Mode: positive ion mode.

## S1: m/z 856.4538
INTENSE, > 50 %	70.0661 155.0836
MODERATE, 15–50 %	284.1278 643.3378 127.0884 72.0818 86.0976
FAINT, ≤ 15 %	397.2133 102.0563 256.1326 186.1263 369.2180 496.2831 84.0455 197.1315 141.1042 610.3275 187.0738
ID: By mass alone: 72.0818 C4H10N+, 70.0661 C4H8N+. Often a marker: 70.0661 (proline immonium); isomers are possible. Eluted at 3.9 min.

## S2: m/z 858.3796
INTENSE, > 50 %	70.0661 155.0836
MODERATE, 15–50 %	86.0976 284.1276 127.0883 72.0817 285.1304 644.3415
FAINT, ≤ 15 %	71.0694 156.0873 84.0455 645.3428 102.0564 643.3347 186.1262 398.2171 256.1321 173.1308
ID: By mass alone: 72.0817 C4H10N+, 70.0661 C4H8N+. Often a marker: 70.0661 (proline immonium); isomers are possible. Eluted at 3.9 min.

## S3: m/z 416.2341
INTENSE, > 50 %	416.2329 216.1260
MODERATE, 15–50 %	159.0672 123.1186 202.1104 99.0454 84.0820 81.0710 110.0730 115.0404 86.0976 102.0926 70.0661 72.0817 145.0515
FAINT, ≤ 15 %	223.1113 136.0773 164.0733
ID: By mass alone: 72.0817 C4H10N+, 70.0661 C4H8N+. Often a marker: 70.0661 (proline immonium); isomers are possible. Eluted at 3.9 min.

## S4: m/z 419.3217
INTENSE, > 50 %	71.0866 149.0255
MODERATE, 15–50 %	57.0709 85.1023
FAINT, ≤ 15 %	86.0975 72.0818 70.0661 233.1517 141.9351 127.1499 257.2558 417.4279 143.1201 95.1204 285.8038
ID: By mass alone: 72.0818 C4H10N+, 71.0866 C5H11+, 70.0661 C4H8N+. Eluted at 4.0 min.

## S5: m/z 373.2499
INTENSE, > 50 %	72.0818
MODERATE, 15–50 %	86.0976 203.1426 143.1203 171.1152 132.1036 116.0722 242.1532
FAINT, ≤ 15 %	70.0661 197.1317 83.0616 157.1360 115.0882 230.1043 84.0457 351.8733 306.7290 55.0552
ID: By mass alone: 72.0818 C4H10N+, 70.0661 C4H8N+, 55.0552 C4H7+. Eluted at 4.0 min.

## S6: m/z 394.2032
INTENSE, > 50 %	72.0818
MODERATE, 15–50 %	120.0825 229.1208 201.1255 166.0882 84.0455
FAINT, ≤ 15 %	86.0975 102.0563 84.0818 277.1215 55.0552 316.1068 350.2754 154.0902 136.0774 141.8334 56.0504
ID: By mass alone: 72.0818 C4H10N+, 55.0552 C4H7+. Eluted at 4.0 min.

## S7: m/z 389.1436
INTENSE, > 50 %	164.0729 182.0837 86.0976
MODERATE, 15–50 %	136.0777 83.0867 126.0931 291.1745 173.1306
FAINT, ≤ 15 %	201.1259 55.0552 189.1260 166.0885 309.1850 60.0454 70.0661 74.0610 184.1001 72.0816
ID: By mass alone: 70.0661 C4H8N+, 60.0454 C2H6NO+, 55.0552 C4H7+. Eluted at 4.0 min.

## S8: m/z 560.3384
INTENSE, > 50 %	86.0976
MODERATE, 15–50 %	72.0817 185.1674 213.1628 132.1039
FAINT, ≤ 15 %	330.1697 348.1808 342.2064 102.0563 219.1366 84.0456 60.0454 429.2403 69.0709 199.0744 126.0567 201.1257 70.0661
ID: By mass alone: 72.0817 C4H10N+, 60.0454 C2H6NO+. Eluted at 4.0 min.

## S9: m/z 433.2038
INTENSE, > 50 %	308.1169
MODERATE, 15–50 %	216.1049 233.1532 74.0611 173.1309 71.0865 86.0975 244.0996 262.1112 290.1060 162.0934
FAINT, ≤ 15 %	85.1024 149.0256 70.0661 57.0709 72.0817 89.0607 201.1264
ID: By mass alone: 89.0607 C4H9O2+, 72.0817 C4H10N+, 71.0865 C5H11+, 70.0661 C4H8N+. Eluted at 4.0 min.

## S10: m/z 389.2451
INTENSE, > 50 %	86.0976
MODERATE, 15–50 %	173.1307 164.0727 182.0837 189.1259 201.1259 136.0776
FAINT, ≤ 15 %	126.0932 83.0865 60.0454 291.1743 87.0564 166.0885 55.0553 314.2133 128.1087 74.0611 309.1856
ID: By mass alone: 83.0865 C6H11+, 60.0454 C2H6NO+. Eluted at 4.0 min.

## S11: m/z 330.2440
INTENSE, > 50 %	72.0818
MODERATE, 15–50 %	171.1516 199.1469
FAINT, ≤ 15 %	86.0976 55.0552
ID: By mass alone: 72.0818 C4H10N+, 55.0552 C4H7+. Eluted at 4.0 min.

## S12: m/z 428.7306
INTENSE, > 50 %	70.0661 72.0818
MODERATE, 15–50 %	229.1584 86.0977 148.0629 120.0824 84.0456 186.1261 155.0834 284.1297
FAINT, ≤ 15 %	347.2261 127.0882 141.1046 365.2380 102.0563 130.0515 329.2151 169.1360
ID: By mass alone: 72.0818 C4H10N+, 70.0661 C4H8N+. Often a marker: 70.0661 (proline immonium); isomers are possible. Eluted at 4.0 min.

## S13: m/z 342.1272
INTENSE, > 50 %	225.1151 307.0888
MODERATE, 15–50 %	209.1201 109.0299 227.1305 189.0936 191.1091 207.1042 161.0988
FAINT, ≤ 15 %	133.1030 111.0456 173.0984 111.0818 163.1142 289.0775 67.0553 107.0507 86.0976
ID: Candidate ion formulas, none certain: C18H20N3O2S+ (75% of fragment height). Top candidate: [M+H]+ of C18H19N3O2S. Precursor loses H2O + NH3 to 307.0888. Eluted at 4.1 min.

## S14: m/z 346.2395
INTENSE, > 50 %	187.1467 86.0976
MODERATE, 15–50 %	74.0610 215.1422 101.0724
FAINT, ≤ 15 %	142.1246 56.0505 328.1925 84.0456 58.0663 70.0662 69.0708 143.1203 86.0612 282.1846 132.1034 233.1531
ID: By mass alone: 74.0610 C3H8NO+, 56.0505 C3H6N+. Eluted at 4.1 min.

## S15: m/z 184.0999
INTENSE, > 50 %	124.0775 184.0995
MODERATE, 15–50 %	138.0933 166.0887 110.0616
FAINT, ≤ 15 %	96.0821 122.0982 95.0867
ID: Precursor loses H2O to 166.0887, CH2O2 to 138.0933, C2H4O2 to 124.0775. Eluted at 4.1 min.

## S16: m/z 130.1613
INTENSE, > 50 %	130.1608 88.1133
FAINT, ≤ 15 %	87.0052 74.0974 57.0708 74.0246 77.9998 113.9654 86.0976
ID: Precursor loses C3H6 to 88.1133, C4H8 to 74.0974. By mass alone: 74.0974 C4H12N+, 57.0708 C4H9+. Eluted at 4.1 min.

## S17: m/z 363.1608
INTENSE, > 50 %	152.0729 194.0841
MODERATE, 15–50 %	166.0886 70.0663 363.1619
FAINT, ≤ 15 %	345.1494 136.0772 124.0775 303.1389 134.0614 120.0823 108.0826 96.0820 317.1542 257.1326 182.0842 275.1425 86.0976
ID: Precursor loses H2O to 345.1494, C2H4O2 to 303.1389. Eluted at 4.1 min.

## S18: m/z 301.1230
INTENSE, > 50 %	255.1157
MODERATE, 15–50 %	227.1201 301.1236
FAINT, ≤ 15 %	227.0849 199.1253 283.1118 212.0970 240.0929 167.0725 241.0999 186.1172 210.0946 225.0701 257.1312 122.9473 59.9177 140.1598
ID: Candidate ion formulas, none certain: C13H21N2O4S+ (84% of fragment height). Eluted at 4.2 min.

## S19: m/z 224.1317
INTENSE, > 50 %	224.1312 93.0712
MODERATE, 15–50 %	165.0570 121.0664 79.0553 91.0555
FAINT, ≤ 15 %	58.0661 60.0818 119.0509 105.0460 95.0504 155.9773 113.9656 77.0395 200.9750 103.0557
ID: Precursor loses C3H9N to 165.0570. By mass alone: 58.0661 C3H8N+. Eluted at 4.2 min.

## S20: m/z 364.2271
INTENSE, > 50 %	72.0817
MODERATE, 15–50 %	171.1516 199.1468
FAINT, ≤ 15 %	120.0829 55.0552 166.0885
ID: By mass alone: 72.0817 C4H10N+, 55.0552 C4H7+. Eluted at 4.2 min.

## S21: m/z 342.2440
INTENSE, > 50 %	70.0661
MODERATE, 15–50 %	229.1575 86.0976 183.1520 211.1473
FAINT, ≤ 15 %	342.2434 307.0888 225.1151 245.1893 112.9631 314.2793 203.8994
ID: Candidate ion formulas, none certain: C22H32NO2+ (55% of fragment height). Top candidate: [M+H]+ of C22H31NO2. Under C22H32NO2+: peaks explained: 229.1575 C16H21O+, 211.1473 C16H19+, 70.0661 C4H8N+. Eluted at 4.2 min.

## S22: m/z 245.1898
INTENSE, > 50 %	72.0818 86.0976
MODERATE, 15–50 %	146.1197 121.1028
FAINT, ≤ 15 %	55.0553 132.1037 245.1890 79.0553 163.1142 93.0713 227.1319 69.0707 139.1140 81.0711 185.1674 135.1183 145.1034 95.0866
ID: By mass alone: 69.0707 C5H9+. Eluted at 4.2 min.

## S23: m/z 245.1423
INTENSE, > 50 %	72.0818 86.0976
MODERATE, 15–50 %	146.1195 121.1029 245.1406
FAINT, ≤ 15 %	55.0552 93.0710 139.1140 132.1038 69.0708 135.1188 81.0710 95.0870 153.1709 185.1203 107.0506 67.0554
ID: By mass alone: 72.0818 C4H10N+, 69.0708 C5H9+, 55.0552 C4H7+. Eluted at 4.3 min.

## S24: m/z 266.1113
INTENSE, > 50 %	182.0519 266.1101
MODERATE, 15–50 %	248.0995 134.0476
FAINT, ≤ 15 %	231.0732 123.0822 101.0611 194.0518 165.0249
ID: Precursor loses H2O to 248.0995, H2O + NH3 to 231.0732. Eluted at 4.3 min.

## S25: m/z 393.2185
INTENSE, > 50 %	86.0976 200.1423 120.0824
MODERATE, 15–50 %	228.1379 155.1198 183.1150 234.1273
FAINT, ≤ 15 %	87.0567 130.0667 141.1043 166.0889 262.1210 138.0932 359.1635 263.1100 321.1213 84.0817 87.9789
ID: Best ion formula, uncertain: C24H29N2O3+. Another ion of the same compound would help confirm this. Eluted at 4.3 min.

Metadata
Source: Mus musculus
Instrument: Q Exactive
Title: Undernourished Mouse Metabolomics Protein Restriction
